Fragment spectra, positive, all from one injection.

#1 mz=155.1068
81.0342 ... 49 <C5H5O+ (C4H10O lost)>
85.0286 ... 134 <C4H5O2+ (C5H10 lost)>
93.0684 ... 72
95.0852 ... 457 <C7H11+ (C2H4O2 lost)>
99.0809 ... 84 <C6H11O+ (C3H4O lost)>
109.1010 ... 313 <C8H13+ (CH2O2 lost)>
113.0600 ... 104 <C6H9O2+ (C3H6 lost)>
119.0880 ... 75
137.0944 ... 306
155.1067 ... 1000 <precursor>
Assignment: Likely formula C9H14O2 ([M+H]+, ion C9H15O2+). RT 3.4 min.
Candidates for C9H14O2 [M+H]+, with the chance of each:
  5-pent-1-enyloxolan-2-one, CCCC=CC1CCC(=O)O1 (0.14)
  5-(3-methylbut-1-enyl)oxolan-2-one, CC(C)C=CC1CCC(=O)O1 (0.04)
  other (0.82)

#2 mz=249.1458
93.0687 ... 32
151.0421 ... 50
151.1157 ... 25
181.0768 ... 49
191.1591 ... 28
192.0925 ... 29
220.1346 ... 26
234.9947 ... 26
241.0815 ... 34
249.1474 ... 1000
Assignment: Best ion formula, uncertain: C13H22NaO3+. This ion alone may not settle the call. RT 3.4 min.

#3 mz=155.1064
85.0280 ... 276 <C4H5O2+ (C5H10 lost)>
95.0854 ... 690 <C7H11+ (C2H4O2 lost)>
99.0802 ... 245 <C6H11O+ (C3H4O lost)>
101.0587 ... 97 <C5H9O2+ (C4H6 lost)>
109.1007 ... 431 <C8H13+ (CH2O2 lost)>
113.0614 ... 105
119.0887 ... 103
137.0955 ... 189 <C9H13O+ (H2O lost)>
145.0579 ... 119
155.1056 ... 1000 <precursor>
Assignment: Likely formula C9H14O2 ([M+H]+, ion C9H15O2+). This scan alone may not settle the call. RT 3.6 min.

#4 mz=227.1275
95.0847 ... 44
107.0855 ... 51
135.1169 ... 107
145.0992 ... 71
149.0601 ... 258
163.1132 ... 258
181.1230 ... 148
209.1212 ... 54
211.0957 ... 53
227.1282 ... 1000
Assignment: The ion is C12H19O4+. RT 3.5 min.

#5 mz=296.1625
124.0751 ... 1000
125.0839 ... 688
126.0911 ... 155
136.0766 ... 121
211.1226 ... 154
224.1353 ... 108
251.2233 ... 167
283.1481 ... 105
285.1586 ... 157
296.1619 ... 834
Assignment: By mass alone: 126.0911 C7H12NO+. Candidate ion formulas, none certain: C12H27NO5P+ (34% of fragment height). RT 3.5 min.

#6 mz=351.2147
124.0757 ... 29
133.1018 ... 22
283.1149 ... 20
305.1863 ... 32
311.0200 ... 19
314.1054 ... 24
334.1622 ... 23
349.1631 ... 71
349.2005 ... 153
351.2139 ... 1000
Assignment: Best ion formula, uncertain: C18H32NaO5+. This scan alone may not settle the call. RT 3.6 min.

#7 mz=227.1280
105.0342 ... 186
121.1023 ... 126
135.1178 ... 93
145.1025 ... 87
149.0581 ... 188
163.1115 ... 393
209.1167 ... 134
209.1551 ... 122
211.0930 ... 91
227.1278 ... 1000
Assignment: The ion is C12H19O4+. RT 3.5 min.

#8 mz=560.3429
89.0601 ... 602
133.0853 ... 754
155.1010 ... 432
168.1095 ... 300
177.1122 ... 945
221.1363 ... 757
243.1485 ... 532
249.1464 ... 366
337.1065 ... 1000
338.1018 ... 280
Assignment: Best ion formula, uncertain: C28H50NO10+. This scan alone may not settle the call. RT 3.4 min.

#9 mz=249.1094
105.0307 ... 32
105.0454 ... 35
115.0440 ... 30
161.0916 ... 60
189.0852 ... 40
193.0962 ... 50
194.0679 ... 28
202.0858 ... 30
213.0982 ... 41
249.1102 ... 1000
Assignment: Best ion formula, uncertain: C12H18NaO4+. This scan alone may not settle the call. RT 3.5 min.

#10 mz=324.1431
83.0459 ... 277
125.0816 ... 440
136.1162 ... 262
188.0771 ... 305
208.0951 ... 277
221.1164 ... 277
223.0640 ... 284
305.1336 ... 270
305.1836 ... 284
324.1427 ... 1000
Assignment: Best ion formula, uncertain: C16H22NO6+. The call may need more than this one scan. RT 3.5 min.

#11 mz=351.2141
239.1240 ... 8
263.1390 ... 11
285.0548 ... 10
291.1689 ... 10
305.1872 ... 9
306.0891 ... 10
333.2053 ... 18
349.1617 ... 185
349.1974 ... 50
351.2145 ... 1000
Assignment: Best ion formula, uncertain: C18H32NaO5+. This scan alone may not settle the call. RT 3.6 min.

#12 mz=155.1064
85.0285 ... 109 <C4H5O2+ (C5H10 lost)>
93.0695 ... 146 <C7H9+ (C2H6O2 lost)>
95.0854 ... 525 <C7H11+ (C2H4O2 lost)>
99.0421 ... 66
99.0813 ... 165 <C6H11O+ (C3H4O lost)>
109.1009 ... 339 <C8H13+ (CH2O2 lost)>
119.0843 ... 103
127.1137 ... 90
137.0954 ... 374 <C9H13O+ (H2O lost)>
155.1071 ... 1000 <precursor>
Assignment: Likely formula C9H14O2 ([M+H]+, ion C9H15O2+). RT 3.4 min.
Candidates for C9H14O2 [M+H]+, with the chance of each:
  5-pent-1-enyloxolan-2-one, CCCC=CC1CCC(=O)O1 (0.14)
  5-(3-methylbut-1-enyl)oxolan-2-one, CC(C)C=CC1CCC(=O)O1 (0.04)
  other (0.82)

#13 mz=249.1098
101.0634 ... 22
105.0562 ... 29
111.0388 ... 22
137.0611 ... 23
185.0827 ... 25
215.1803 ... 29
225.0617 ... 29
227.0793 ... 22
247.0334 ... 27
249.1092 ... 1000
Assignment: Best ion formula, uncertain: C12H18NaO4+. This scan alone may not settle the call. RT 3.5 min.

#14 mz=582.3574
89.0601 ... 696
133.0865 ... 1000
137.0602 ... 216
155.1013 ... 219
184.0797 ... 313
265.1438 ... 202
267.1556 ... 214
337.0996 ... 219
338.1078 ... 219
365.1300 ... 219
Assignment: By mass alone: 137.0602 C8H9O2+, 133.0865 C6H13O3+, 89.0601 C4H9O2+. Commonly read as 133.0865 (polyethylene glycol unit), 89.0601 (polyethylene glycol unit), though other structures fit. RT 3.5 min.

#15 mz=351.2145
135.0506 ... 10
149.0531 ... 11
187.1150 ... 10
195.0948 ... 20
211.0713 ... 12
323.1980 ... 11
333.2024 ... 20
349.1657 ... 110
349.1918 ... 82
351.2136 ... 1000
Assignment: Best ion formula, uncertain: C18H32NaO5+. This scan alone may not settle the call. RT 3.6 min.

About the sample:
Organism: Homo sapiens
Acquired on: maXis
Preparation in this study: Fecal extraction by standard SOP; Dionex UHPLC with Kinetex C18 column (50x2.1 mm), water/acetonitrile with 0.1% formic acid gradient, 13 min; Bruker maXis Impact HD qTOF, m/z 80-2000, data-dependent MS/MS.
Run details: material: feces
Study: Danone fermentation study
Tags: fecal, fermentation, fermented foods
